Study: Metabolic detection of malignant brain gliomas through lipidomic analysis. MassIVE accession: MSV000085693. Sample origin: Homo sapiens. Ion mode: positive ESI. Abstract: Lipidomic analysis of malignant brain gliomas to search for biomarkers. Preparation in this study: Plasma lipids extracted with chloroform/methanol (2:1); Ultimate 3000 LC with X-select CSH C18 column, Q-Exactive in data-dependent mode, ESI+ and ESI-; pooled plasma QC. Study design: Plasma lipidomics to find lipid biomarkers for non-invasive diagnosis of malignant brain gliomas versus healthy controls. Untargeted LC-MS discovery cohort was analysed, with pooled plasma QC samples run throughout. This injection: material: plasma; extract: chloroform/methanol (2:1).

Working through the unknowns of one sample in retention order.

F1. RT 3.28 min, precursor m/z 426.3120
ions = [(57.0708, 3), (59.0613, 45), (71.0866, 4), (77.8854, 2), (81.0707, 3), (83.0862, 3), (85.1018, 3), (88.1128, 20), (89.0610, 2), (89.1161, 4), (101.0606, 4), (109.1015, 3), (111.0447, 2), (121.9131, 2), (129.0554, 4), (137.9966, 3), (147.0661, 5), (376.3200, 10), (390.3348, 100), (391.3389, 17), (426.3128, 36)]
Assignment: Small ions: 88.1128 C5H14N+, 59.0613 C2H7N2+.

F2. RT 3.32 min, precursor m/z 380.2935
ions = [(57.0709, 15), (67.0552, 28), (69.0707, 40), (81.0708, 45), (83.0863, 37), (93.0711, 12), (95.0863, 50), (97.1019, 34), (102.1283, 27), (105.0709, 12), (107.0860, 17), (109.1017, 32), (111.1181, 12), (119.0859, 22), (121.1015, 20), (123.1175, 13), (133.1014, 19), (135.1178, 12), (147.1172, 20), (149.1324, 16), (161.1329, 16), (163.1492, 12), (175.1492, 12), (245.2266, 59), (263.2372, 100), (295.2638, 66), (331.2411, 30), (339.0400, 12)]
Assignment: Tentative formulas, best first: C19H43NO4P+, score 0.56. If right, neutral C19H42NO4P, [M+H]+. Assuming C19H43NO4P+: assigned ions: 331.2411 C18H36O3P+, 263.2372 C18H31O+, 245.2266 C18H29+, 175.1492 C13H19+, 163.1492 C12H19+, 161.1329 C12H17+, 149.1324 C11H17+, 147.1172 C11H15+, 135.1178 C10H15+, 133.1014 C10H13+, 123.1175 C9H15+, 121.1015 C9H13+, 119.0859 C9H11+, 111.1181 C8H15+, 109.1017 C8H13+, 107.0860 C8H11+, 105.0709 C8H9+, 102.1283 C6H16N+, 97.1019 C7H13+, 95.0863 C7H11+, 93.0711 C7H9+, 83.0863 C6H11+, 81.0708 C6H9+, 69.0707 C5H9+, 67.0552 C5H7+, 57.0709 C4H9+.

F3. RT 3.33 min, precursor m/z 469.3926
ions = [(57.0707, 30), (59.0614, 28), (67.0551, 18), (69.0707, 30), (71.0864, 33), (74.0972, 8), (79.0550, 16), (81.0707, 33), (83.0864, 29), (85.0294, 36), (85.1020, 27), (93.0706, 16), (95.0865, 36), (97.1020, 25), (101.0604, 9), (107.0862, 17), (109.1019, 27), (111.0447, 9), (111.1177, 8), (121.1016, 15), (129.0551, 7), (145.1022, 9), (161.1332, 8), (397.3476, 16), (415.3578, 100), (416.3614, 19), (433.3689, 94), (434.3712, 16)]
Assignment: Small ions: 161.1332 C12H17+, 145.1022 C11H13+, 121.1016 C9H13+, 111.1177 C8H15+, 109.1019 C8H13+, 107.0862 C8H11+, 97.1020 C7H13+, 95.0865 C7H11+, 93.0706 C7H9+, 85.1020 C6H13+, 85.0294 C4H5O2+, 83.0864 C6H11+, 81.0707 C6H9+, 79.0550 C6H7+, 74.0972 C4H12N+, 71.0864 C5H11+, 69.0707 C5H9+, 67.0551 C5H7+, 59.0614 C2H7N2+, 57.0707 C4H9+.

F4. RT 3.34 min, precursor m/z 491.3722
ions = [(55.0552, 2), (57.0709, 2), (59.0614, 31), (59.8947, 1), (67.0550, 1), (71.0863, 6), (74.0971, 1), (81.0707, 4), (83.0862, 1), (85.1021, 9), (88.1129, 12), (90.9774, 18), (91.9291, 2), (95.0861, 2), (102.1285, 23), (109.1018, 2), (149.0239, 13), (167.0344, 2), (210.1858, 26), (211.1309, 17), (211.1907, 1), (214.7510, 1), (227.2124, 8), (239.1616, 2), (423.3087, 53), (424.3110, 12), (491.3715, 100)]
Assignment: Small ions: 102.1285 C6H16N+, 88.1129 C5H14N+, 85.1021 C6H13+, 81.0707 C6H9+, 71.0863 C5H11+, 59.0614 C2H7N2+.

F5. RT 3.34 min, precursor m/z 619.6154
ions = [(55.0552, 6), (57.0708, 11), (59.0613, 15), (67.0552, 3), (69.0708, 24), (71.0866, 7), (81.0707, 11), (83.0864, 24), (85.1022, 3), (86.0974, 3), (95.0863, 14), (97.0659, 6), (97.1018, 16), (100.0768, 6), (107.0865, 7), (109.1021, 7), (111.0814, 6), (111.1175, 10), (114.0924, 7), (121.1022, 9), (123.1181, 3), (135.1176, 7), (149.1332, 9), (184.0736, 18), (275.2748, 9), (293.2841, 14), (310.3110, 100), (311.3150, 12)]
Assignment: Ion formula probably C40H79N2O2+. Class: Fatty Acyls.
Peak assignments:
  m/z 55.0552 C4H7+
  m/z 57.0708 C4H9+
  m/z 59.0613 C2H7N2+
  m/z 69.0708 C5H9+
  m/z 71.0866 C5H11+
  m/z 81.0707 C6H9+
  m/z 83.0864 C6H11+
  m/z 95.0863 C7H11+
  m/z 97.0659 C6H9O+
  m/z 97.1018 C7H13+
  m/z 100.0768 C5H10NO+
  m/z 107.0865 C8H11+
  m/z 109.1021 C8H13+
  m/z 111.0814 C7H11O+
  m/z 111.1175 C8H15+
  m/z 114.0924 C6H12NO+
  m/z 121.1022 C9H13+
  m/z 135.1176 C10H15+
  m/z 149.1332 C11H17+
  m/z 275.2748 C20H35+
  m/z 293.2841 C20H37O+
  m/z 310.3110 C20H40NO+

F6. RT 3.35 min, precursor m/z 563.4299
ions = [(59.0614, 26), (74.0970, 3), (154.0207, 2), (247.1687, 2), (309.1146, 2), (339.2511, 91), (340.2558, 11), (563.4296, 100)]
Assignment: Ion C32H60NaO6+, likely [M+Na]+ of C32H60O6; structure open. This ion alone may not settle the call.
Peak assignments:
  m/z 339.2511 C18H36NaO4+
  m/z 563.4296 C32H60NaO6+ precursor

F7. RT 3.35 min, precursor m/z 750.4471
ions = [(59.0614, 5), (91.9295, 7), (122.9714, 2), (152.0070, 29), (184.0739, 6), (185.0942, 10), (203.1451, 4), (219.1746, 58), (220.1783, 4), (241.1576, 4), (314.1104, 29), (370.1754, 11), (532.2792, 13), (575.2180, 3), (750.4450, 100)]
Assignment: Tentatively CC(C)(C)c1cc(Cn2c(=O)n(Cc3cc(C(C)(C)C)c(O)c(C(C)(C)C)c3)c(=O)n(Cc3cc(C(C)(C)C)c(O)c(C(C)(C)C)c3)c2=O)ccc1O (C44H61N3O6, [M+Na]+).
Ranked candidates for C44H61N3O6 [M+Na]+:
  CC(C)(C)c1cc(Cn2c(=O)n(Cc3cc(C(C)(C)C)c(O)c(C(C)(C)C)c3)c(=O)n(Cc3cc(C(C)(C)C)c(O)c(C(C)(C)C)c3)c2=O)ccc1O 62%
  something else 38%
Peak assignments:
  m/z 59.0614 C2H7N2+
  m/z 152.0070 C3H3N3NaO3+
  m/z 184.0739 C10H11NNaO+
  m/z 185.0942 C11H14NaO+
  m/z 203.1451 C14H19O+
  m/z 219.1746 C15H23O+
  m/z 241.1576 C15H22NaO+
  m/z 314.1104 C25H14+•
  m/z 370.1754 C18H25N3NaO4+
  m/z 532.2792 C29H39N3NaO5+
  m/z 750.4450 C44H61N3NaO6+ precursor

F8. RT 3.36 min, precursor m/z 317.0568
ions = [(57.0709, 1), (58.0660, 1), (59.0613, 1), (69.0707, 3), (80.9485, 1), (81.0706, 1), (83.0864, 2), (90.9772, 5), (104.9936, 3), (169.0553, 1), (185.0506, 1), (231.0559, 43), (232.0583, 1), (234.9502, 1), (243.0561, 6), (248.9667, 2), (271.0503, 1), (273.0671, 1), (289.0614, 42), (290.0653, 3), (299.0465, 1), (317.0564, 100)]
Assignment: Tentative formulas, best first: C13H14N2NaO4S+, score 0.16. Mass differences fit C2H2O3 to 243.0561, C3H2O3 to 231.0559. Small ions: 69.0707 C5H9+.

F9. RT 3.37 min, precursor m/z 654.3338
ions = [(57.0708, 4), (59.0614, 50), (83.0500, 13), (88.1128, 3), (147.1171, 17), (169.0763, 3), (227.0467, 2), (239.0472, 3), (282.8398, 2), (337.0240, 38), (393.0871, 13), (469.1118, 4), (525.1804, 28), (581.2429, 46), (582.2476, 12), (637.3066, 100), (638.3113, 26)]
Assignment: Tentatively CC(C)(C)c1ccc(OP2(=O)OCC3(CO2)COP(=O)(Oc2ccc(C(C)(C)C)cc2C(C)(C)C)OC3)c(C(C)(C)C)c1 (C33H50O8P2, [M+NH4]+).
Ranked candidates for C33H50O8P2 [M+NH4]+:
  CC(C)(C)c1ccc(OP2(=O)OCC3(CO2)COP(=O)(Oc2ccc(C(C)(C)C)cc2C(C)(C)C)OC3)c(C(C)(C)C)c1 57%
  something else 43%
Peak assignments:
  m/z 57.0708 C4H9+
  m/z 83.0500 C5H7O+
  m/z 147.1171 C11H15+
  m/z 337.0240 C11H15O8P2+
  m/z 393.0871 C15H23O8P2+
  m/z 525.1804 C25H35O8P2+ loss of C8H19N
  m/z 581.2429 C29H43O8P2+ loss of C4H11N
  m/z 637.3066 C33H51O8P2+ loss of NH3

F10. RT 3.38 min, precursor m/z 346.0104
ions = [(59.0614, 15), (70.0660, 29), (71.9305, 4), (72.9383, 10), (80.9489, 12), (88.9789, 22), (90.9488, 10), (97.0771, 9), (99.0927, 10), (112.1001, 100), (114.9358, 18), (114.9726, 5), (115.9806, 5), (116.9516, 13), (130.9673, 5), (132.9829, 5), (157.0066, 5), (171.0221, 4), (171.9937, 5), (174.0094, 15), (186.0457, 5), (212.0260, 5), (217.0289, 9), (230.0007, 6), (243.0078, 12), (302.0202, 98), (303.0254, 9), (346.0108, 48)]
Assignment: Likely iron adduct ion: FeC10H14N2O8+.

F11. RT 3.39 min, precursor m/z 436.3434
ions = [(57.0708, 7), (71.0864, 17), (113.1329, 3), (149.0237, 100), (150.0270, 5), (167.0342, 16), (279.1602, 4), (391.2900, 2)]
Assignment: Ion C26H46NO4+, likely [M+NH4]+ of C26H42O4; structure open.
Ranked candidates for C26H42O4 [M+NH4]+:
  Dinonyl phthalate, CCCCCCCCCOC(=O)c1ccccc1C(=O)OCCCCCCCCC 11%
  Octyl decyl phthalate, CCCCCCCCCCOC(=O)c1ccccc1C(=O)OCCCCCCCC 5%
  1-O-heptyl 2-O-undecyl benzene-1,2-dicarboxylate, CCCCCCCCCCCOC(=O)c1ccccc1C(=O)OCCCCCCC 4%
  bis(2-ethylheptyl) benzene-1,2-dicarboxylate, CCCCCC(CC)COC(=O)c1ccccc1C(=O)OCC(CC)CCCCC 3%
  something else 77%
Peak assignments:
  m/z 57.0708 C4H9+
  m/z 71.0864 C5H11+
  m/z 149.0237 C8H5O3+
  m/z 167.0342 C8H7O4+
  m/z 279.1602 C16H23O4+ loss of C10H23N

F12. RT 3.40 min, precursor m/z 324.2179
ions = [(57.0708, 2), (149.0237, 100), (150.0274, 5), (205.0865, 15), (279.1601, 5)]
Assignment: Tentatively 2-O-(3-methylbutyl) 1-O-pentyl benzene-1,2-dicarboxylate, CCCCCOC(=O)c1ccccc1C(=O)OCCC(C)C or a related isomer (C18H26O4, [M+NH4]+).
Peak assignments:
  m/z 149.0237 C8H5O3+ loss of C10H25NO
  m/z 279.1601 C16H23O4+ loss of C2H7N

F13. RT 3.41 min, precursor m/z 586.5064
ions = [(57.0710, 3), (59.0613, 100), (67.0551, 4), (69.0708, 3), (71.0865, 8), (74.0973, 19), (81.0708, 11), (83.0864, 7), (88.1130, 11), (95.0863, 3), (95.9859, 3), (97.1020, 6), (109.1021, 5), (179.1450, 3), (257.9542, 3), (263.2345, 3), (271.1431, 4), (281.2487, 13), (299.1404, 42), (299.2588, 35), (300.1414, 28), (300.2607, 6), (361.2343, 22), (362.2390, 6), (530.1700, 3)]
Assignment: Small ions: 97.1020 C7H13+, 88.1130 C5H14N+, 83.0864 C6H11+, 81.0708 C6H9+, 74.0973 C4H12N+, 71.0865 C5H11+, 59.0613 C2H7N2+.

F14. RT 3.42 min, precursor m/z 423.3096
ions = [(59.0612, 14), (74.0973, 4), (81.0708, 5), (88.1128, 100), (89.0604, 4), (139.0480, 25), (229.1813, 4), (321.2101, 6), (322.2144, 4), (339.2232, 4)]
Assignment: Small ions: 88.1128 C5H14N+, 59.0612 C2H7N2+.

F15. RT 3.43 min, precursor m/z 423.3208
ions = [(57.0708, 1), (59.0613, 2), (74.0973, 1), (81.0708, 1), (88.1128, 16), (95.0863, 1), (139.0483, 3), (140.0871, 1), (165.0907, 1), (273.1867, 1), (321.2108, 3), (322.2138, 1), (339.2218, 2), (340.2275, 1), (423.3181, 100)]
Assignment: Tentative formulas, best first: C24H43N2O4+, score 0.20. Small ions: 95.0863 C7H11+, 88.1128 C5H14N+, 81.0708 C6H9+, 59.0613 C2H7N2+.

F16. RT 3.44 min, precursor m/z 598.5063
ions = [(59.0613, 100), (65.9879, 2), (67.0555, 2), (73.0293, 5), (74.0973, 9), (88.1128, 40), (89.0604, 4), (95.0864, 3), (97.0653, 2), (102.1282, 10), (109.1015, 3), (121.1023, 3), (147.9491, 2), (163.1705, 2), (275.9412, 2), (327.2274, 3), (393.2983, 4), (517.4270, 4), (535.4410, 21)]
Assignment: Small ions: 102.1282 C6H16N+, 88.1128 C5H14N+, 74.0973 C4H12N+, 73.0293 C3H5O2+, 59.0613 C2H7N2+.

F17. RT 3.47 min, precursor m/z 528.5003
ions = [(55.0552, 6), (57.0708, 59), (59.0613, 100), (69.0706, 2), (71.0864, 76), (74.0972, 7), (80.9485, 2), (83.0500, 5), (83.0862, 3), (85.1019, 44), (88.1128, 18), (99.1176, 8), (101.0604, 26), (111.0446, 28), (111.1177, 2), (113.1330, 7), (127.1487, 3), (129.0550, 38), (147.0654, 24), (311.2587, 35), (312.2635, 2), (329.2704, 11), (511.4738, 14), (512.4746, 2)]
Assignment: Ion C32H66NO4+, likely [M+NH4]+ of C32H62O4; structure open. Class: Fatty Acyls.
Ranked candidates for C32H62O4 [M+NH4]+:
  bis(11-methyldodecyl) hexanedioate, CC(C)CCCCCCCCCCOC(=O)CCCCC(=O)OCCCCCCCCCCC(C)C 16%
  ditridecyl hexanedioate, CCCCCCCCCCCCCOC(=O)CCCCC(=O)OCCCCCCCCCCCCC 12%
  something else 72%
Peak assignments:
  m/z 55.0552 C4H7+
  m/z 57.0708 C4H9+
  m/z 71.0864 C5H11+
  m/z 83.0500 C5H7O+
  m/z 85.1019 C6H13+
  m/z 99.1176 C7H15+
  m/z 101.0604 C5H9O2+
  m/z 111.0446 C6H7O2+
  m/z 113.1330 C8H17+
  m/z 129.0550 C6H9O3+
  m/z 147.0654 C6H11O4+
  m/z 329.2704 C19H37O4+ loss of C13H29N
  m/z 511.4738 C32H63O4+ loss of NH3

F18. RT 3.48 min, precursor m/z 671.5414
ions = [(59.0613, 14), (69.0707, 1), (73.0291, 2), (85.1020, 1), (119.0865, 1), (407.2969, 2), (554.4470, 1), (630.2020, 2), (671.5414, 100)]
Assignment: Small ions: 119.0865 C9H11+, 85.1020 C6H13+, 73.0291 C3H5O2+, 69.0707 C5H9+, 59.0613 C2H7N2+.

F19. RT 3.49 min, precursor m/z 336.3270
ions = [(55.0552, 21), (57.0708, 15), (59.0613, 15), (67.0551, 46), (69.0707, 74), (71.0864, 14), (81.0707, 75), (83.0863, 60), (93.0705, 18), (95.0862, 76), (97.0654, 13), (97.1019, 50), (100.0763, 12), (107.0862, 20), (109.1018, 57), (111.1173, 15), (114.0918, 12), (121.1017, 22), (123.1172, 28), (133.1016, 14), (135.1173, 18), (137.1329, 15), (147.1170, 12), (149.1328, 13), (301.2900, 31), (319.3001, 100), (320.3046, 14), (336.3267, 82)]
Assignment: Tentatively the lipid FA 22:2 amide (C22H41NO, [M+H]+).
Peak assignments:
  m/z 55.0552 C4H7+
  m/z 57.0708 C4H9+
  m/z 67.0551 C5H7+
  m/z 69.0707 C5H9+
  m/z 71.0864 C5H11+
  m/z 81.0707 C6H9+
  m/z 83.0863 C6H11+
  m/z 93.0705 C7H9+
  m/z 95.0862 C7H11+
  m/z 97.0654 C6H9O+
  m/z 97.1019 C7H13+
  m/z 100.0763 C5H10NO+
  m/z 107.0862 C8H11+
  m/z 109.1018 C8H13+
  m/z 111.1173 C8H15+
  m/z 114.0918 C6H12NO+
  m/z 121.1017 C9H13+
  m/z 123.1172 C9H15+
  m/z 133.1016 C10H13+
  m/z 135.1173 C10H15+
  m/z 137.1329 C10H17+ loss of C12H25NO
  m/z 147.1170 C11H15+ loss of C11H27NO
  m/z 149.1328 C11H17+ loss of C11H25NO
  m/z 301.2900 C22H37+ loss of H2O + NH3
  m/z 319.3001 C22H39O+ loss of NH3
  m/z 336.3267 C22H42NO+ precursor
